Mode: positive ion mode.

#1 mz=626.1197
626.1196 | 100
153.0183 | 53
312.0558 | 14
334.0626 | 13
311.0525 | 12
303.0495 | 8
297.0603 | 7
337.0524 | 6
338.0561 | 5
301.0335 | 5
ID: Tentatively O=C(OCC1OC(Oc2cc(O)c3c(c2)OC(c2cc(O)cc(O)c2)CC3=O)C(O)C(O)C1O)c1cc(O)c(O)c(O)c1 or a related isomer (C28H26O15, [M+Na]+). What was isolated is the M+1 isotope of that ion. (p = 0.51). tR 262 s.

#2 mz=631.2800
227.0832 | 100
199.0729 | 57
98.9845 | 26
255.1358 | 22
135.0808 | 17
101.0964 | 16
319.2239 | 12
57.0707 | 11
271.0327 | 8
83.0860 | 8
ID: By mass alone: 135.0808 C9H11O+, 101.0964 C6H13O+, 83.0860 C6H11+, 57.0707 C4H9+. No formula scored well. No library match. tR 483 s.

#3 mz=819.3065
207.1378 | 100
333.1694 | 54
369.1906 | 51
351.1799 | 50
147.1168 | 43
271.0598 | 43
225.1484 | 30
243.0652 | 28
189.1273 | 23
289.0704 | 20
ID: By mass alone: 147.1168 C11H15+. No formula scored well. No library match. tR 231 s.

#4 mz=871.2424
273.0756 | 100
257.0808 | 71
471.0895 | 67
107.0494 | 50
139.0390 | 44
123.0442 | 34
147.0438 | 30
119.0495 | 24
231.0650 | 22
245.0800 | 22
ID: Main product ions: 273.0756 C15H13O5+, 257.0808 C15H13O4+. Tentative composition C45H43O18+. (p = 0.58). tR 288 s.

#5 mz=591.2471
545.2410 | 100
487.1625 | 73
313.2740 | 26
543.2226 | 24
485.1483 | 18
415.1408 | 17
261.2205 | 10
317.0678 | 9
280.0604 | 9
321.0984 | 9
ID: Precursor loses CH2O2 to 545.2410. No formula scored well. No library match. tR 508 s.

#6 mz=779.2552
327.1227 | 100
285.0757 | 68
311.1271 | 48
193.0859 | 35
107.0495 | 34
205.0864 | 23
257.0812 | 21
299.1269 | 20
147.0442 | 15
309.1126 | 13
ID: By mass alone: 107.0495 C7H7O+. No formula scored well. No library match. tR 326 s.

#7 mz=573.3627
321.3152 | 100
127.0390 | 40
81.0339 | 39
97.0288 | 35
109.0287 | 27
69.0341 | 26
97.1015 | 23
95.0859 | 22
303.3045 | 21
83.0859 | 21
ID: Main product ions: 321.3152 C22H41O+, 127.0390 C6H7O3+, 109.0287 C6H5O2+, 97.0288 C5H5O2+, 81.0339 C5H5O+, 69.0341 C4H5O+. Tentative composition C30H53O10+. (p = 0.77). tR 430 s.

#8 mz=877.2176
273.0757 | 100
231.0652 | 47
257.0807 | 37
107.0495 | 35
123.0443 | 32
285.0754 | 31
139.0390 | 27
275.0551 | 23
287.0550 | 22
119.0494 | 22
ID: Peaks explained: 285.0754 C16H13O5+, 273.0757 C15H13O5+, 257.0807 C15H13O4+, 231.0652 C13H11O4+, 123.0443 C7H7O2+, 107.0495 C7H7O+. Ion C43H41O20+, likely [M+H]+ of C43H40O20; structure open. (p = 0.84). tR 236 s.
Ranked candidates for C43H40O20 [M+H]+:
  10% O=C(OC1Cc2c(O)cc(O)c(C3c4c(O)cc(O)cc4OC(c4ccc(O)cc4)C3OC3OC(CO)C(O)C(O)C3O)c2OC1c1ccc(O)c(O)c1)c1cc(O)c(O)c(O)c1 (in silico)
  90% not listed

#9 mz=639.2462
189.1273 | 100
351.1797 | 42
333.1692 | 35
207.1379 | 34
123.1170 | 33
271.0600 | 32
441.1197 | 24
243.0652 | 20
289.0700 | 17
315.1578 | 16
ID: Formula candidates: C34H39O12+ 0.57; C22H43N2O19+ 0.28; C35H35N4O8+ 0.14. The first would be C34H38O12 as [M+H]+. Assuming C34H39O12+: fragment formulas: 351.1797 C19H27O6+, 333.1692 C19H25O5+, 271.0600 C15H11O5+, 207.1379 C13H19O2+, 189.1273 C13H17O+, 123.1170 C9H15+. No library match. tR 231 s.

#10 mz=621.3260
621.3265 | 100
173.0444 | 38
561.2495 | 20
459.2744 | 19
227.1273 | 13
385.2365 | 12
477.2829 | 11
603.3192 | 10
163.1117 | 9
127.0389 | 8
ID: Precursor loses C6H10O5 to 459.2744. No formula scored well. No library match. tR 462 s.

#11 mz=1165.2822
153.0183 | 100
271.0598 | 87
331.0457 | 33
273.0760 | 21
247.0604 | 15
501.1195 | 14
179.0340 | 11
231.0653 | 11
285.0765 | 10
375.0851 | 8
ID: Main product ions: 331.0457 C16H11O8+, 271.0598 C15H11O5+, 153.0183 C7H5O4+. Tentative composition C58H53O26+. (p = 0.58). tR 213 s.

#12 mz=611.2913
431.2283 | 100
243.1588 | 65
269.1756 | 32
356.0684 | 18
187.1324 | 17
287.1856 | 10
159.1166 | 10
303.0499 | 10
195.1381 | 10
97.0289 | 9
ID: Precursor loses C6H12O6 to 431.2283, C12H20O10 to 287.1856. By mass alone: 159.1166 C12H15+, 97.0289 C5H5O2+. No formula scored well. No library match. tR 405 s.

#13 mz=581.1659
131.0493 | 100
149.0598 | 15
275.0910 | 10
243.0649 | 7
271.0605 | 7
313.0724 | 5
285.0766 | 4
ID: Main product ions: 275.0910 C15H15O5+, 149.0598 C9H9O2+, 131.0493 C9H7O+. Tentative composition C30H29O12+. (p = 0.81). tR 353 s.

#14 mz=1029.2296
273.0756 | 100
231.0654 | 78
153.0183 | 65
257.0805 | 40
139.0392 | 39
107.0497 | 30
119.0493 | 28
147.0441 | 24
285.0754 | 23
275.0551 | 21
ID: Main product ions: 273.0756 C15H13O5+, 257.0805 C15H13O4+, 231.0654 C13H11O4+, 153.0183 C7H5O4+, 139.0392 C7H7O3+, 107.0497 C7H7O+. Tentative composition C50H45O24+. (p = 0.83). tR 256 s.

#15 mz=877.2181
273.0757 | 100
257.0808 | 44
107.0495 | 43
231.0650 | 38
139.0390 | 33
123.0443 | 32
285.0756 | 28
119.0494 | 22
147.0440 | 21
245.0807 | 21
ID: Fragment formulas: 273.0757 C15H13O5+, 257.0808 C15H13O4+, 231.0650 C13H11O4+, 107.0495 C7H7O+. Tentative composition C43H41O20+. (p = 0.84). tR 213 s.

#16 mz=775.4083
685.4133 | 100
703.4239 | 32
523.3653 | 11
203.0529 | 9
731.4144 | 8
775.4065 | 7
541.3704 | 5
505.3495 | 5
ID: Assigned ions: 541.3704 C28H54NaO8+, 523.3653 C30H51O7+, 505.3495 C28H50NaO6+, 203.0529 C6H12NaO6+. Tentatively Emmyguyacin A, CCCCCC(CCCCCCCCCCCCCCCC(=O)OC1C(O)C(CO)OC(OC2OC(CO)C(O)C(O)C2O)C1O)OC(=O)C(=O)O or a related isomer (C36H64O16, [M+Na]+). (p = 0.67). tR 424 s.
Ranked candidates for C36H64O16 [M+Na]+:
  67% Emmyguyacin A, CCCCCC(CCCCCCCCCCCCCCCC(=O)OC1C(O)C(CO)OC(OC2OC(CO)C(O)C(O)C2O)C1O)OC(=O)C(=O)O
  33% not listed

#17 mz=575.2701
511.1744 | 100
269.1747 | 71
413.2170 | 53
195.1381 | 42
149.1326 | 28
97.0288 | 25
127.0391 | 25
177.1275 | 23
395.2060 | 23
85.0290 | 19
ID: Precursor loses C6H10O5 to 413.2170, C6H12O6 to 395.2060. By mass alone: 149.1326 C11H17+, 127.0391 C6H7O3+, 97.0288 C5H5O2+, 85.0290 C4H5O2+. No formula scored well. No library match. tR 450 s.

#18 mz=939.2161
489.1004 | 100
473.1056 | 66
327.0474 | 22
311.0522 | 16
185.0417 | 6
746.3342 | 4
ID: Tentative composition C42H44NaO23+. Another ion of the same compound would help confirm this. (p = 0.59). tR 221 s.

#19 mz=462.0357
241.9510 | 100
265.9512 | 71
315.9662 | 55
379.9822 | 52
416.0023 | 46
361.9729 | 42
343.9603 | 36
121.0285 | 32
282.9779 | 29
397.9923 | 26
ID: Reads as inorganic or metal-containing ion. (p = 0.65). tR 168 s.

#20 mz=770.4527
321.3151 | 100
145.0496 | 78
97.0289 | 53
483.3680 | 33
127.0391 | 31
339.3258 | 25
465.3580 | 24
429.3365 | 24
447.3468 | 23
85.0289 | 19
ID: Assigned ions: 321.3151 C22H41O+, 145.0496 C6H9O4+. Likely Emmyguyacin A, CCCCCC(CCCCCCCCCCCCCCCC(=O)OC1C(O)C(CO)OC(OC2OC(CO)C(O)C(O)C2O)C1O)OC(=O)C(=O)O or a close isomer (C36H64O16, [M+NH4]+). (p = 0.71). tR 429 s.
Ranked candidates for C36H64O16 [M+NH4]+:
  71% Emmyguyacin A, CCCCCC(CCCCCCCCCCCCCCCC(=O)OC1C(O)C(CO)OC(OC2OC(CO)C(O)C(O)C2O)C1O)OC(=O)C(=O)O
  29% not listed

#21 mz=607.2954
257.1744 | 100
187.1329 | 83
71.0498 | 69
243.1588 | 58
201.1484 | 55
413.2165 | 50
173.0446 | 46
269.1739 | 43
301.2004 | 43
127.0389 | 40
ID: Main product ions: 413.2165 C21H33O8+, 257.1744 C14H25O4+, 243.1588 C13H23O4+, 201.1484 C11H21O3+, 187.1329 C10H19O3+, 71.0498 C4H7O+. Tentative composition C28H47O14+. (p = 0.56). tR 442 s.

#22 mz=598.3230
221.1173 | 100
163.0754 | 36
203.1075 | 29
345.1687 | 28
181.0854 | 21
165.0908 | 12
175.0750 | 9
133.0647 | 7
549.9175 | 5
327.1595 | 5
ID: Formula candidates: C30H48NO11+ 0.54. Assuming C30H48NO11+: assigned ions: 345.1687 C20H25O5+, 221.1173 C13H17O3+, 203.1075 C13H15O2+, 181.0854 C10H13O3+, 165.0908 C10H13O2+, 163.0754 C10H11O2+. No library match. tR 411 s.

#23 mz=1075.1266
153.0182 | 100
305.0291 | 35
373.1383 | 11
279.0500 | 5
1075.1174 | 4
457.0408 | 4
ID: Main product ions: 305.0291 C14H9O8+, 153.0182 C7H5O4+. Ion C48H35O29+, likely [M+H-H2O]+ of C48H36O30; structure open. (p = 1.00). tR 301 s.
Ranked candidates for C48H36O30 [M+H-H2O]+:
  5% O=C(OCC1OC(OC(=O)c2cc(O)c(O)c(O)c2)C(OC(=O)c2cc(O)c(O)c(OC(=O)c3cc(O)c(O)c(O)c3)c2)C(OC(=O)c2cc(O)c(O)c(O)c2)C1OC(=O)c1cc(O)c(O)c(O)c1)c1cc(O)c(O)c(O)c1
  5% O=C(OCC1OC(OC(=O)c2cc(O)c(O)c(O)c2)C(OC(=O)c2cc(O)c(O)c(O)c2)C(OC(=O)c2cc(O)c(OC(=O)c3cc(O)c(O)c(O)c3)c(O)c2)C1OC(=O)c1cc(O)c(O)c(O)c1)c1cc(O)c(O)c(O)c1
  90% not listed

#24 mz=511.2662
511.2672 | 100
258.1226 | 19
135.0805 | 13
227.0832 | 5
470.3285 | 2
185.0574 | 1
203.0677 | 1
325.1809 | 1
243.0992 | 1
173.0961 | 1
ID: Formula candidates: C28H40NaO7+ 0.52. The first would be C28H40O7 as [M+Na]+. Assuming C28H40NaO7+: assigned ions: 185.0574 C10H10NaO2+, 135.0805 C9H11O+. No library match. tR 488 s.

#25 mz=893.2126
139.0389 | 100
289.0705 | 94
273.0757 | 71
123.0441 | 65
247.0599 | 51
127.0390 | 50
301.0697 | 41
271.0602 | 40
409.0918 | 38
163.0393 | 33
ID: Assigned ions: 289.0705 C15H13O6+, 273.0757 C15H13O5+, 247.0599 C13H11O5+, 139.0389 C7H7O3+, 127.0390 C6H7O3+, 123.0441 C7H7O2+. Tentative composition C43H41O21+. (p = 0.70). tR 222 s.

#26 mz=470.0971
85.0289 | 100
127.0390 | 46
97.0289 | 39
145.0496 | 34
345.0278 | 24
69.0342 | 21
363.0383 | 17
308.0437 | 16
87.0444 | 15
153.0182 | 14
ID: Precursor loses C6H10O5 to 308.0437. By mass alone: 127.0390 C6H7O3+, 97.0289 C5H5O2+, 87.0444 C4H7O2+, 85.0289 C4H5O2+, 69.0342 C4H5O+. No formula scored well. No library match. tR 230 s.

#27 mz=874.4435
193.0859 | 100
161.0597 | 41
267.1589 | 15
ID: Tentatively CCCCOCC=Cc1cc(OC)c(OC2OC(CO)C(O)C(O)C2O)c(OC)c1 or a related isomer (C21H32O9, [2M+NH4]+). Another ion of the same compound would help confirm this. (p = 0.57). tR 366 s.

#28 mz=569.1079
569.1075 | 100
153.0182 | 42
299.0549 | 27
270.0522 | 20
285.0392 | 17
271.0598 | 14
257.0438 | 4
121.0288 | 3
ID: Fragment formulas: 299.0549 C16H11O6+, 285.0392 C15H9O6+, 153.0182 C7H5O4+. Tentative composition C31H21O11+. (p = 0.53). tR 440 s.

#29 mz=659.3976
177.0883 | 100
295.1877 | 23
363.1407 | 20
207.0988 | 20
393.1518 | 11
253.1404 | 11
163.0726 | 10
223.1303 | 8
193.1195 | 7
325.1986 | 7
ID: No formula scored well. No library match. tR 484 s.

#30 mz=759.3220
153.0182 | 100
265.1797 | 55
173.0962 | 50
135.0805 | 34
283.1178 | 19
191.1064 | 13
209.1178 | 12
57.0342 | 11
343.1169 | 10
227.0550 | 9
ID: Formula candidates: C39H51O15+ 0.71. The first would be C39H50O15 as [M+H]+. Assuming C39H51O15+: main product ions: 265.1797 C16H25O3+, 153.0182 C7H5O4+. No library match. tR 431 s.

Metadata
Species: Rhus copallinum
Acquired on: Orbitrap Fusion
Setting: botanical garden, adult live plants
Material: leaf
Data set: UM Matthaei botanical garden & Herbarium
